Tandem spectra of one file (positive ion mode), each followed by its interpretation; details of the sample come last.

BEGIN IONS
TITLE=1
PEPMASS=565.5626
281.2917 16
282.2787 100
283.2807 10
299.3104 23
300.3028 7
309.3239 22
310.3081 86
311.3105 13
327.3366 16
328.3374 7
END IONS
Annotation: [M+H]+ of C36H72N2O2; probably N-[2-(hexadecanoylamino)ethyl]octadecanamide, CCCCCCCCCCCCCCCCCC(=O)NCCNC(=O)CCCCCCCCCCCCCCC or a near isomer. Class: Fatty Acyls. (p = 0.73). RT 6.4 min.
Possible structures for C36H72N2O2 [M+H]+ (probability): N-[2-(hexadecanoylamino)ethyl]octadecanamide, CCCCCCCCCCCCCCCCCC(=O)NCCNC(=O)CCCCCCCCCCCCCCC, p=0.73 | none of these, p=0.27
Peak formulas, by exact mass: 327.3366: C20H43N2O+ | 310.3081: C20H40NO+ | 309.3239: C20H41N2+ | 282.2787: C18H36NO+ | 281.2917: C18H37N2+

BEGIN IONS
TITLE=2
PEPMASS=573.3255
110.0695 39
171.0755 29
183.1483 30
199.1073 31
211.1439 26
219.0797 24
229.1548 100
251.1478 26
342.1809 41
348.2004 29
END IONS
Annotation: Ion formula probably C25H45N6O9+. (p = 0.51). RT 5.5 min.
Peak formulas, by exact mass: 229.1548: C11H21N2O3+ | 219.0797: C16H11O+ | 211.1439: C11H19N2O2+ | 199.1073: C9H15N2O3+ | 183.1483: C10H19N2O+ | 171.0755: C7H11N2O3+ | 110.0695: C5H8N3+

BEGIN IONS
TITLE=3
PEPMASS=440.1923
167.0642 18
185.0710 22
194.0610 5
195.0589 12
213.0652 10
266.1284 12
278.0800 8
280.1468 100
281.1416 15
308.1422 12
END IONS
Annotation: Ion C22H26N5O5+, likely [M+H]+ of C22H25N5O5; structure open. (p = 0.75). RT 6.0 min.
Possible structures for C22H25N5O5 [M+H]+ (probability): CC(C)CC(NC(=O)c1cc2c(cn1)[nH]c1ccccc12)C(=O)NC(CC(N)=O)C(=O)O (in silico), p=0.18 | none of these, p=0.82
Peak formulas, by exact mass: 278.0800: C17H12NO3+ | 266.1284: C16H16N3O+ | 213.0652: C12H9N2O2+ | 185.0710: C11H9N2O+

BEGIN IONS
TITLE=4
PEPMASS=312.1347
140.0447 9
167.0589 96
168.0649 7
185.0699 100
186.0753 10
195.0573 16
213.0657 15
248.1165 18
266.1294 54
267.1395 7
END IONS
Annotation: Tentatively CC(C)C(NC(=O)c1cc2c(cn1)[nH]c1ccccc12)C(=O)O (C17H17N3O3, [M+H]+). (p = 0.57). RT 6.1 min.
Possible structures for C17H17N3O3 [M+H]+ (probability): CC(C)C(NC(=O)c1cc2c(cn1)[nH]c1ccccc12)C(=O)O, p=0.57 | CC(C)C(NC(=O)c1nccc2c1[nH]c1ccccc12)C(=O)O (in silico), p=0.05 | none of these, p=0.38
Peak formulas, by exact mass: 266.1294: C16H16N3O+ loss of CH2O2 | 248.1165: C16H14N3+ loss of CH2O2 + H2O | 213.0657: C12H9N2O2+ loss of C5H9NO | 185.0699: C11H9N2O+ | 167.0589: C11H7N2+ | 140.0447: C5H6N3O2+

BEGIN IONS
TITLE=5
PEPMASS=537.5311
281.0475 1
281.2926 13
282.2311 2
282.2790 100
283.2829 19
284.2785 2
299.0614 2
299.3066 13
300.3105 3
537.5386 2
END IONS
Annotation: [M+H]+ of C34H68N2O2; a weak lead is N-[2-(hexadecanoylamino)ethyl]hexadecanamide, CCCCCCCCCCCCCCCC(=O)NCCNC(=O)CCCCCCCCCCCCCCC or something close to it. Class: Fatty Acyls. (p = 0.68). RT 6.4 min.
Possible structures for C34H68N2O2 [M+H]+ (probability): N-[2-(hexadecanoylamino)ethyl]hexadecanamide, CCCCCCCCCCCCCCCC(=O)NCCNC(=O)CCCCCCCCCCCCCCC, p=0.68 | none of these, p=0.32
Peak formulas, by exact mass: 537.5386: C34H69N2O2+ (precursor) | 299.3066: C18H39N2O+ | 282.2790: C18H36NO+ | 281.2926: C18H37N2+

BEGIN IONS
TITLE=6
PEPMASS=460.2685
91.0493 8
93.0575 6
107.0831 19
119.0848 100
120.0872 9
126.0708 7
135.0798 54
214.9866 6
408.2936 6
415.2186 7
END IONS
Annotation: Composition C26H38NO6+; not identified further. This scan alone may not settle the call. (p = 0.96). RT 6.2 min.
Peak formulas, by exact mass: 135.0798: C9H11O+ | 119.0848: C9H11+

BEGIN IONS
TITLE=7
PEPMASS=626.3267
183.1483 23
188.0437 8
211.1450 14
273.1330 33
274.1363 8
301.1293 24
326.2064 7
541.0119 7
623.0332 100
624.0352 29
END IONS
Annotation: Ion C31H44N7O7+, likely [M+H]+ of C31H43N7O7; structure open. Much of the strong signal is not assigned to this ion. RT 6.0 min.

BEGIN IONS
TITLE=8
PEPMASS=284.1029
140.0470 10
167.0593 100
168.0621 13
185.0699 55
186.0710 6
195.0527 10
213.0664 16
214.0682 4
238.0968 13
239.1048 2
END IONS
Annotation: Tentatively 2-(9H-pyrido[3,4-b]indole-3-carbonylamino)propanoic acid, CC(NC(=O)c1cc2c(cn1)[nH]c1ccccc12)C(=O)O (C15H13N3O3, [M+H]+). Class: Indoles and derivatives. (p = 0.51). RT 5.9 min.
Possible structures for C15H13N3O3 [M+H]+ (probability): 2-(9H-pyrido[3,4-b]indole-3-carbonylamino)propanoic acid, CC(NC(=O)c1cc2c(cn1)[nH]c1ccccc12)C(=O)O, p=0.51 | CC(NC(=O)c1nccc2c1[nH]c1ccccc12)C(=O)O (in silico), p=0.08 | none of these, p=0.41
Peak formulas, by exact mass: 238.0968: C14H12N3O+ loss of CH2O2 | 213.0664: C12H9N2O2+ loss of C3H5NO | 195.0527: C12H7N2O+ loss of C3H7NO2 | 185.0699: C11H9N2O+ loss of C4H5NO2 | 167.0593: C11H7N2+

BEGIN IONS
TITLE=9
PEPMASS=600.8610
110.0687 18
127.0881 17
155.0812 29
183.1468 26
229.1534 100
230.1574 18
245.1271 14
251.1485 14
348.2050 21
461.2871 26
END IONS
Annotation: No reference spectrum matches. No confident formula. RT 5.7 min.

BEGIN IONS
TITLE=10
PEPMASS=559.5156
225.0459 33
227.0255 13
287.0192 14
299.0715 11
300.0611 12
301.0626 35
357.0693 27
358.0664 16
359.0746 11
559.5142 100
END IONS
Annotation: Composition C34H68N2NaO2+; not identified further. Another ion of the same compound would help confirm this. RT 6.6 min.

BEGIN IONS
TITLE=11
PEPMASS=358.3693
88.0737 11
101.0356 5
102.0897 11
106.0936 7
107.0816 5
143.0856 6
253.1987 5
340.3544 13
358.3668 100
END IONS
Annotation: Ion formula probably C22H48NO2+. RT 6.4 min.

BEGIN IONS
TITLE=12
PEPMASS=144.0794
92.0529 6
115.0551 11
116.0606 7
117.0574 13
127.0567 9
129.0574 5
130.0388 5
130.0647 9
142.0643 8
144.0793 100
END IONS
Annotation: Ion formula probably C10H10N+. (p = 0.88). RT 6.7 min.
Peak formulas, by exact mass: 144.0793: C10H10N+ (precursor) | 130.0647: C9H8N+ loss of CH2 | 115.0551: C9H7+ loss of CH3N

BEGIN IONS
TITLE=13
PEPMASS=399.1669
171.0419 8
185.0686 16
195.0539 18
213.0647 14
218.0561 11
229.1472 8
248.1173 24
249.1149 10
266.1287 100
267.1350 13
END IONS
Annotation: Ion C20H23N4O5+, likely [M+H]+ of C20H22N4O5; structure open. This scan alone may not settle the call. (p = 0.92). RT 6.0 min.
Possible structures for C20H22N4O5 [M+H]+ (probability): CC(C)C(NC(=O)c1cc2c(cn1)[nH]c1ccccc12)C(=O)NC(CO)C(=O)O (in silico), p=0.18 | none of these, p=0.82
Peak formulas, by exact mass: 266.1287: C16H16N3O+ | 248.1173: C16H14N3+ | 218.0561: C10H8N3O3+ | 213.0647: C12H9N2O2+ | 195.0539: C12H7N2O+ | 185.0686: C11H9N2O+

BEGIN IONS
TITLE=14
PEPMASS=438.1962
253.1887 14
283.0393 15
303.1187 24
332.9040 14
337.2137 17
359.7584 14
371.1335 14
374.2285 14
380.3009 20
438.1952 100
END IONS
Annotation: Ion formula probably C24H30NaO6+. The selected precursor is its M+1 isotope peak. RT 6.2 min.

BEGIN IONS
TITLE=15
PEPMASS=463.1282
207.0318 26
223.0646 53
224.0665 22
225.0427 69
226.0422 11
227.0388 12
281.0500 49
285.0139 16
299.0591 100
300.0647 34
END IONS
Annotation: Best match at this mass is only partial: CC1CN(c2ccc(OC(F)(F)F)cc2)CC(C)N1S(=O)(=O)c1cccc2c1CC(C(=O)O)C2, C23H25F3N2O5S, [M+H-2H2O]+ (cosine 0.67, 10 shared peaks). No confident formula. RT 6.5 min.

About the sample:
Source: Staphylococcus aureus
Acquired on: impact
Strain: D592
Method: positive polarity, MS2
Medium: CA-MHB
Time: 2.25 h
Study: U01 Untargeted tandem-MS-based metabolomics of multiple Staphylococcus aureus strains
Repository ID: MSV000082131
